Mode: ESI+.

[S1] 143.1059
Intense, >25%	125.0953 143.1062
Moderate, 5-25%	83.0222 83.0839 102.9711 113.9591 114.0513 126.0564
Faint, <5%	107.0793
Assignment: Tentative composition C8H15O2+. tR 89 s.

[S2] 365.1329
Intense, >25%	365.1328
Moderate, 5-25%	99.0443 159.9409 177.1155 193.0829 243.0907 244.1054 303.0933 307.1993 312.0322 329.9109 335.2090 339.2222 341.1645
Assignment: Tentative composition C20H22NaO5+. Another ion of the same compound would help confirm this. tR 91 s.

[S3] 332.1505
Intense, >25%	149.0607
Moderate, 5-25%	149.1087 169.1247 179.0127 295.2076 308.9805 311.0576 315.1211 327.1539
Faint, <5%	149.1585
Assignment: C18H22NO5+; most likely C18H18O5 as [M+NH4]+. No structure assigned. A better scan would help confirm this. (p = 0.87). tR 97 s.
Possible structures for C18H18O5 [M+NH4]+ (probability): Diethylene glycol dibenzoate, O=C(OCCOCCOC(=O)c1ccccc1)c1ccccc1, p=0.23 | 3-[2-[2-(3-formylphenoxy)ethoxy]ethoxy]benzaldehyde, O=Cc1cccc(OCCOCCOc2cccc(C=O)c2)c1, p=0.05 | 2,2'-[Oxybis(2,1-ethanediyloxy)]dibenzaldehyde, O=Cc1ccccc1OCCOCCOc1ccccc1C=O, p=0.05 | not listed, p=0.67
Peaks: 149.0607 C9H9O2+ (loss of C9H13NO3) | 315.1211 C18H19O5+ (loss of NH3)

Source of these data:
Mass spectrometer: maXis
Run type: blank
Project: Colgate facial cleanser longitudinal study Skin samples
